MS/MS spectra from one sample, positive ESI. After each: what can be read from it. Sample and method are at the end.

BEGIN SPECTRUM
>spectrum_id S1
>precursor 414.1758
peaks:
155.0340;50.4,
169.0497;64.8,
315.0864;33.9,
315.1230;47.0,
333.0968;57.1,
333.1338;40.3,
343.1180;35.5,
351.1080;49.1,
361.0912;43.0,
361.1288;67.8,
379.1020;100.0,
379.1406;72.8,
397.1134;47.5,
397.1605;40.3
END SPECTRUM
Likely formula C19H24O9 ([M+NH4]+, ion C19H28NO9+). (p = 0.98). Eluted at 187 s.
Peak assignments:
155.0340: C7H7O4+
169.0497: C8H9O4+
315.0864: C17H15O6+
315.1230: C18H19O5+
333.1338: C18H21O6+
343.1180: C19H19O6+
351.1080: C17H19O8+
361.1288: C19H21O7+
379.1406: C19H23O8+

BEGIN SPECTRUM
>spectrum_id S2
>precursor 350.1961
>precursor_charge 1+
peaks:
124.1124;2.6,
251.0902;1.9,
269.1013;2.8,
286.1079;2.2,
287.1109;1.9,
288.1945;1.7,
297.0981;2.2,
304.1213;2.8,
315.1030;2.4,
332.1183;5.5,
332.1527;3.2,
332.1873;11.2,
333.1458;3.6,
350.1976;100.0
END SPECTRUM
Tentative composition C19H28NO5+. Eluted at 187 s.

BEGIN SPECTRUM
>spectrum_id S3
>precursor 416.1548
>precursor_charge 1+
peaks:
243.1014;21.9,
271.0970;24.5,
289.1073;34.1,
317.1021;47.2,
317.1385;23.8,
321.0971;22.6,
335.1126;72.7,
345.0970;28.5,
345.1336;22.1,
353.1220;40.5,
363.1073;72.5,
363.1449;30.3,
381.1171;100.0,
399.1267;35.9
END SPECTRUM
Likely formula C18H22O10 ([M+NH4]+, ion C18H26NO10+). (p = 0.99). Eluted at 188 s.
Peak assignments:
271.0970: C16H15O4+
289.1073: C16H17O5+
317.1021: C17H17O6+
321.0971: C16H17O7+
335.1126: C17H19O7+
345.0970: C18H17O7+

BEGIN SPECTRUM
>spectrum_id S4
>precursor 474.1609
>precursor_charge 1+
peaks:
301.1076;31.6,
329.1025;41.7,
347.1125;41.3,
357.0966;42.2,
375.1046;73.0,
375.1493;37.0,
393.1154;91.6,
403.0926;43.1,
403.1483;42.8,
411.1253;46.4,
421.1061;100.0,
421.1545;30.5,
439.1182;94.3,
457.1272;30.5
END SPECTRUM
Composition C20H28NO12+; not identified further. Eluted at 191 s.

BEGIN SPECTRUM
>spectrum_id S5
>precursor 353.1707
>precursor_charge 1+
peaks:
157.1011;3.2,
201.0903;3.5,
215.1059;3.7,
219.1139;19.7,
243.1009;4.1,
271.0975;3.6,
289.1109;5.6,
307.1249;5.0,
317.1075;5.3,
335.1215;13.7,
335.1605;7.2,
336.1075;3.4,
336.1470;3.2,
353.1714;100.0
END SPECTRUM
Precursor loses H2O to 335.1605. Eluted at 192 s.

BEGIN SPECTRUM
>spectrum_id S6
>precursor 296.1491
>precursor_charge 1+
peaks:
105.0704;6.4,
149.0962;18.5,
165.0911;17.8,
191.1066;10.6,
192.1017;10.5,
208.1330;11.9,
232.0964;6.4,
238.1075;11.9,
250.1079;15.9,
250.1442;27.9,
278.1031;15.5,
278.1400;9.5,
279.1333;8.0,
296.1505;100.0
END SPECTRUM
Likely formula C15H21NO5 ([M+H]+, ion C15H22NO5+). (p = 0.88). Eluted at 194 s.
Peak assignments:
105.0704: C8H9+
149.0962: C10H13O+
165.0911: C10H13O2+
191.1066: C12H15O2+
192.1017: C11H14NO2+
208.1330: C12H18NO2+
238.1075: C12H16NO4+
250.1079: C13H16NO4+
250.1442: C14H20NO3+
278.1400: C15H20NO4+
296.1505: C15H22NO5+ precursor

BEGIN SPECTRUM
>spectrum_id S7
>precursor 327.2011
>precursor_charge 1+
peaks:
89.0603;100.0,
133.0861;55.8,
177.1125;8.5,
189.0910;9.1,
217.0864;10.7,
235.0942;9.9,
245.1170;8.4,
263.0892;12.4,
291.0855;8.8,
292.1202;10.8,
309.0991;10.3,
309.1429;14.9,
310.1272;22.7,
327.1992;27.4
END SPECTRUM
[M+H]+ of C14H30O8; a weak lead is heptaethylene glycol, OCCOCCOCCOCCOCCOCCOCCO or something close to it. (p = 0.68). Eluted at 196 s.
Peak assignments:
89.0603: C4H9O2+
133.0861: C6H13O3+
177.1125: C8H17O4+
327.1992: C14H31O8+ precursor
Possible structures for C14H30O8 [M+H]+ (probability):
heptaethylene glycol, OCCOCCOCCOCCOCCOCCOCCO 14%
other 86%

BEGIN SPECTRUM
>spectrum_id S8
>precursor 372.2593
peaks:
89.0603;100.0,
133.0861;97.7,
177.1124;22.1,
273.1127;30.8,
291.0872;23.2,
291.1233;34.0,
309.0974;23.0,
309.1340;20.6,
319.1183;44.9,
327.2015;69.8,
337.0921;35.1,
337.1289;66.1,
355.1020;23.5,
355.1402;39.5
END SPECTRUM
Composition C16H38NO8+; not identified further. This scan alone may not settle the call. Much of the strong signal is not assigned to this ion. Eluted at 198 s.

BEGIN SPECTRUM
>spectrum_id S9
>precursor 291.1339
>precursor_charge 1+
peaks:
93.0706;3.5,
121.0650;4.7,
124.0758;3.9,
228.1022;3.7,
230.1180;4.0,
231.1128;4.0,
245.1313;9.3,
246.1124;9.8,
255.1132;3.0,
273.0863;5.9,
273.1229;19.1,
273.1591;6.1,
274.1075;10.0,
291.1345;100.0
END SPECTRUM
Composition C15H19N2O4+; not identified further. (p = 0.99). Eluted at 198 s.
Peak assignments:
93.0706: C7H9+
121.0650: C8H9O+
124.0758: C7H10NO+
228.1022: C14H14NO2+
230.1180: C14H16NO2+
231.1128: C13H15N2O2+
246.1124: C14H16NO3+
255.1132: C15H15N2O2+
274.1075: C15H16NO4+
291.1345: C15H19N2O4+ precursor

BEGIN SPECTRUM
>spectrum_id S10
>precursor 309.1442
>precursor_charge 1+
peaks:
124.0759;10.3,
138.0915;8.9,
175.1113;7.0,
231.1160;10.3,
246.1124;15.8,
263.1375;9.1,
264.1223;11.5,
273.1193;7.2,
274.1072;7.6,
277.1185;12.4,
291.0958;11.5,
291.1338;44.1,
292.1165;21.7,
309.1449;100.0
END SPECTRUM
Composition C15H21N2O5+; not identified further. Eluted at 200 s.

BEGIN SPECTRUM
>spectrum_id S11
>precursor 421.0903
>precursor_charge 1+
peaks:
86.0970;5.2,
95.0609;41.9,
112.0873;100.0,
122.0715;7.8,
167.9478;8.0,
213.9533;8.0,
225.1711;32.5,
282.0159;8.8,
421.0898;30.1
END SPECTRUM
Tentative composition C18H22KO9+. Another ion of the same compound would help confirm this. Eluted at 200 s.

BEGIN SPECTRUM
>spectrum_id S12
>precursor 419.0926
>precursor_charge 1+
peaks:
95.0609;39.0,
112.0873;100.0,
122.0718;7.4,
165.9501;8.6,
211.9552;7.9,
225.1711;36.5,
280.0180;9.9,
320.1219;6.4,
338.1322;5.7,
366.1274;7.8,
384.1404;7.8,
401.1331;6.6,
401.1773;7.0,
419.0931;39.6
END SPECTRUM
Small ions: 122.0718 C6H8N3+, 112.0873 C5H10N3+, 95.0609 C5H7N2+. Eluted at 202 s.

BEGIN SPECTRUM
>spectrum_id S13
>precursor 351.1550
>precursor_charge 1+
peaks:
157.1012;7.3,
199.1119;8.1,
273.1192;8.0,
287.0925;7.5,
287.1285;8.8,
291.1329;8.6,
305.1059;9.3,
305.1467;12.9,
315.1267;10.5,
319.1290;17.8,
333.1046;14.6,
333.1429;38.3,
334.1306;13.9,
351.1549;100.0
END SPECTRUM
Tentative composition C17H23N2O6+. Eluted at 204 s.

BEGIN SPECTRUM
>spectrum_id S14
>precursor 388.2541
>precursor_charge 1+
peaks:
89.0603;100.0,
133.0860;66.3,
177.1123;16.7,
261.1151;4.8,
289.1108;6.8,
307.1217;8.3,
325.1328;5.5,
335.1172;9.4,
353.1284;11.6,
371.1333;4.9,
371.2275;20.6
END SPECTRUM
Likely Octaethylene glycol, OCCOCCOCCOCCOCCOCCOCCOCCO (C16H34O9, [M+NH4]+). Class: Organooxygen compounds. (p = 0.88). Eluted at 207 s.
Peak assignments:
89.0603: C4H9O2+ from *CCOCCO
133.0860: C6H13O3+ from *CCOCCOCCO
177.1123: C8H17O4+ from *CCOCCOCCOCCO
Possible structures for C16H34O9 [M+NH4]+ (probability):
Octaethylene glycol, OCCOCCOCCOCCOCCOCCOCCOCCO 88%
other 12%

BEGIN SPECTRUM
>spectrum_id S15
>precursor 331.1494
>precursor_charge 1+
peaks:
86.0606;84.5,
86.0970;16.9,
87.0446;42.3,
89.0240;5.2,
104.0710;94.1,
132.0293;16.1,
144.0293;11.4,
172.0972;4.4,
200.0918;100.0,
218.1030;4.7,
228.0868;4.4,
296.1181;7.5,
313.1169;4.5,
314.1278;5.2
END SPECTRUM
Likely formula C14H22N2O7 ([M+H]+, ion C14H23N2O7+). Class: Carboxylic acids and derivatives. (p = 0.89). Eluted at 209 s.
Peak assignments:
86.0606: C4H8NO+
86.0970: C5H12N+
87.0446: C4H7O2+
89.0240: C3H5O3+
104.0710: C4H10NO2+
132.0293: C4H6NO4+
144.0293: C5H6NO4+
172.0972: C8H14NO3+
200.0918: C9H14NO4+
218.1030: C9H16NO5+
228.0868: C10H14NO5+
Possible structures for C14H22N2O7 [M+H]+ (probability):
CC(C)CC(NC(=O)C1OC1C(=O)O)C(=O)NCCCC(=O)O (in silico) 10%
CCC(C)C(NC(=O)C1OC1C(=O)O)C(=O)NCCCC(=O)O (in silico) 5%
other 85%

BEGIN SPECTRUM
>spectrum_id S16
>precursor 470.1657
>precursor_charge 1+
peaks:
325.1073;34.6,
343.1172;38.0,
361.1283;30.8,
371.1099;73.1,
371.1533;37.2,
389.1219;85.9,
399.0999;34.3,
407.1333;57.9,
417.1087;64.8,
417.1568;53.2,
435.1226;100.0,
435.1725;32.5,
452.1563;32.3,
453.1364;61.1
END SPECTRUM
Tentative composition C21H28NO11+. Eluted at 209 s.

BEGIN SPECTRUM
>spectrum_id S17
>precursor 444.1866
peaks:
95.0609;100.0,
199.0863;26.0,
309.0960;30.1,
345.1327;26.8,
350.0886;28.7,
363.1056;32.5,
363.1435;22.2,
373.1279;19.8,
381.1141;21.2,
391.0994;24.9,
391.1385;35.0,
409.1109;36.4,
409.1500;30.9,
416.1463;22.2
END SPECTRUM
Composition C20H30NO10+; not identified further. This scan alone may not settle the call. Eluted at 210 s.

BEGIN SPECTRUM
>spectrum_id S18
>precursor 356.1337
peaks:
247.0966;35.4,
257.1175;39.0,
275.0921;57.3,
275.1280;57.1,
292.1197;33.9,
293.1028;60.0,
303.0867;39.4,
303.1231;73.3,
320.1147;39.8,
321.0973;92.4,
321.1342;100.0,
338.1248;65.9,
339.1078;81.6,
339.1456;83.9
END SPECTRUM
Composition C16H22NO8+; not identified further. (p = 0.94). Eluted at 213 s.
Peak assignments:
247.0966: C14H15O4+
275.0921: C15H15O5+
292.1197: C15H18NO5+
293.1028: C15H17O6+
303.0867: C16H15O6+
320.1147: C16H18NO6+
321.0973: C16H17O7+
338.1248: C16H20NO7+
339.1078: C16H19O8+

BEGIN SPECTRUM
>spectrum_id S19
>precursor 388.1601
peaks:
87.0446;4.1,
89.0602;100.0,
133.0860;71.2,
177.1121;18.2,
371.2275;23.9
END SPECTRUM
Likely formula C17H22O9 ([M+NH4]+, ion C17H26NO9+). (p = 0.87). Eluted at 216 s.
Peak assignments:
87.0446: C4H7O2+
89.0602: C4H9O2+
133.0860: C6H13O3+
177.1121: C8H17O4+

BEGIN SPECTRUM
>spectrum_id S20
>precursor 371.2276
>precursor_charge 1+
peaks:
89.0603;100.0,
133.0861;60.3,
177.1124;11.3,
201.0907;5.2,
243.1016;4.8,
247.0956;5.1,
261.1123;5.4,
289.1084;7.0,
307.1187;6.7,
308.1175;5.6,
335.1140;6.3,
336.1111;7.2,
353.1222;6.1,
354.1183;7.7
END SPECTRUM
[M+H]+ of C16H34O9; best candidate, uncertain: Octaethylene glycol, OCCOCCOCCOCCOCCOCCOCCOCCO. (p = 0.64). Eluted at 216 s.
Peak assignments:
89.0603: C4H9O2+
133.0861: C6H13O3+
177.1124: C8H17O4+
Possible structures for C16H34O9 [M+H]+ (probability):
Octaethylene glycol, OCCOCCOCCOCCOCCOCCOCCOCCO 64%
other 36%

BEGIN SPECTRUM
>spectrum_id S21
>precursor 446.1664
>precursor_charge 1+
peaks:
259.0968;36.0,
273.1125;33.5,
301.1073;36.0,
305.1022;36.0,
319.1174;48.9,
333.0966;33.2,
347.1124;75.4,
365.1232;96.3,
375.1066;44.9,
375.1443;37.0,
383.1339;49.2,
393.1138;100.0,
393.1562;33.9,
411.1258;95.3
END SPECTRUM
Likely formula C19H24O11 ([M+NH4]+, ion C19H28NO11+). Eluted at 218 s.

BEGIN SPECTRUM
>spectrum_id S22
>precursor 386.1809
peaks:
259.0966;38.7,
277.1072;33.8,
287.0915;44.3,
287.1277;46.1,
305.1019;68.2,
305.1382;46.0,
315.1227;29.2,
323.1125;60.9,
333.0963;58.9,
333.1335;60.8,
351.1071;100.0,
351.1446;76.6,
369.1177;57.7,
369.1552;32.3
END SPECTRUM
Likely formula C18H24O8 ([M+NH4]+, ion C18H28NO8+). Eluted at 219 s.

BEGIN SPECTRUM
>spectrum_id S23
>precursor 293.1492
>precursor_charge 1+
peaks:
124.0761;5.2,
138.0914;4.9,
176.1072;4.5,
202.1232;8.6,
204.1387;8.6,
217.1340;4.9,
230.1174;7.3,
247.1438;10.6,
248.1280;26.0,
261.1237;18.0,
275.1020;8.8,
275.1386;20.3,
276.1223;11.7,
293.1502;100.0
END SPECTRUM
Likely formula C15H20N2O4 ([M+H]+, ion C15H21N2O4+). (p = 0.76). Eluted at 220 s.
Peak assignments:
124.0761: C7H10NO+
138.0914: C8H12NO+
176.1072: C11H14NO+
202.1232: C13H16NO+
204.1387: C13H18NO+
217.1340: C13H17N2O+
230.1174: C14H16NO2+
248.1280: C14H18NO3+
261.1237: C14H17N2O3+
293.1502: C15H21N2O4+ precursor
Possible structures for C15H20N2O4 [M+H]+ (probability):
Bripiodionen, CC(C)C1OC(=C2C(=O)C(CC(N)=O)N=C2O)C=CC1C 6%
Epiderstatin, CC1CC(C)C(O)=NC1=CC(=O)CC1CC(=O)N=C(O)C1 5%
other 89%

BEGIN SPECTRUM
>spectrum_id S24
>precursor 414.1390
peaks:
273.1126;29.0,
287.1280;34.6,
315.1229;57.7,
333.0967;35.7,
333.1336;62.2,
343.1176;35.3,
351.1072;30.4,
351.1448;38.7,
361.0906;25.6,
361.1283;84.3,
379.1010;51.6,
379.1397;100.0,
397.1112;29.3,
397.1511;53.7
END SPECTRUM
Likely formula C18H20O10 ([M+NH4]+, ion C18H24NO10+). Eluted at 221 s.

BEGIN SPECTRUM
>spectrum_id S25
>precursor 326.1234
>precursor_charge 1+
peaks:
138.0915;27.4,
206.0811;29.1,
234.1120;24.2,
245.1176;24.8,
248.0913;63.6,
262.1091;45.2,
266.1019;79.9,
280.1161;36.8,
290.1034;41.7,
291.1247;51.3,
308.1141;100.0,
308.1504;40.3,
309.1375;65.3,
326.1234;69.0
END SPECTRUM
Tentative composition C15H20NO7+. This scan alone may not settle the call. Eluted at 223 s.

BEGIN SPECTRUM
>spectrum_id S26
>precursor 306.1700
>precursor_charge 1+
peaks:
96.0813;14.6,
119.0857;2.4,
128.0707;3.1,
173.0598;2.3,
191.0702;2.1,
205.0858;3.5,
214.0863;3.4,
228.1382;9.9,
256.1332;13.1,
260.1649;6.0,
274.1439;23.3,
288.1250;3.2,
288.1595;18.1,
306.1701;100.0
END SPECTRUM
Likely formula C17H23NO4 ([M+H]+, ion C17H24NO4+). (p = 0.89). Eluted at 223 s.
Peak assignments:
96.0813: C6H10N+
119.0857: C9H11+
128.0707: C6H10NO2+
173.0598: C11H9O2+
191.0702: C11H11O3+
205.0858: C12H13O3+
228.1382: C15H18NO+
256.1332: C16H18NO2+
260.1649: C16H22NO2+
274.1439: C16H20NO3+
288.1595: C17H22NO3+
306.1701: C17H24NO4+ precursor

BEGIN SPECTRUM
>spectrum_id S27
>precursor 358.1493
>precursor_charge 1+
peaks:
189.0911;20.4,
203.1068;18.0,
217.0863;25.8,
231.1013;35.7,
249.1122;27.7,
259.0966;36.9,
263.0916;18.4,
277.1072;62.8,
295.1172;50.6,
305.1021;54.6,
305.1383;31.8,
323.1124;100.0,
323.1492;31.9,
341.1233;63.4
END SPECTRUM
Likely formula C16H20O8 ([M+NH4]+, ion C16H24NO8+). (p = 0.97). Eluted at 225 s.
Peak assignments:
189.0911: C12H13O2+
203.1068: C13H15O2+
217.0863: C13H13O3+
249.1122: C14H17O4+
259.0966: C15H15O4+
263.0916: C14H15O5+
277.1072: C15H17O5+
305.1021: C16H17O6+
341.1233: C16H21O8+

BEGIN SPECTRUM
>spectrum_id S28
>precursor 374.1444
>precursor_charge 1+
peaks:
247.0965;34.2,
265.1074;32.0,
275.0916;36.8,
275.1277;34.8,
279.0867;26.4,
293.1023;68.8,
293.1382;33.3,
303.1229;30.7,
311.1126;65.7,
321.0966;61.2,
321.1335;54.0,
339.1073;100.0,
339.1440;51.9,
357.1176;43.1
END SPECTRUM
Likely formula C16H20O9 ([M+NH4]+, ion C16H24NO9+). (p = 0.99). Eluted at 225 s.
Peak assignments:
247.0965: C14H15O4+
265.1074: C14H17O5+
275.0916: C15H15O5+
279.0867: C14H15O6+
293.1023: C15H17O6+
311.1126: C15H19O7+

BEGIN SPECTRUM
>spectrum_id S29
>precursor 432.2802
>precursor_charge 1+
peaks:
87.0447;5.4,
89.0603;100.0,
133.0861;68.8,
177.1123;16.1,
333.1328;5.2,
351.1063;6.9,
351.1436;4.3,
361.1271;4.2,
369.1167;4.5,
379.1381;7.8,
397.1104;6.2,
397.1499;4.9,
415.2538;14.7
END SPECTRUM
Likely Nonaethylene glycol, OCCOCCOCCOCCOCCOCCOCCOCCOCCO or a close isomer (C18H38O10, [M+NH4]+). (p = 0.85). Eluted at 227 s.
Peak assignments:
87.0447: C4H7O2+
89.0603: C4H9O2+
133.0861: C6H13O3+
177.1123: C8H17O4+
415.2538: C18H39O10+
Possible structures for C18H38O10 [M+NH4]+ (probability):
Nonaethylene glycol, OCCOCCOCCOCCOCCOCCOCCOCCOCCO 47%
other 53%

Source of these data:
Source given for the study: environmental samples
Instrument: Q Exactive
Preparation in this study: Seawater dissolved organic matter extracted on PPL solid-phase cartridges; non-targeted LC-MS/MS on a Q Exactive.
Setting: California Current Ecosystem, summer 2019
Extract: PPL solid-phase extraction
Material: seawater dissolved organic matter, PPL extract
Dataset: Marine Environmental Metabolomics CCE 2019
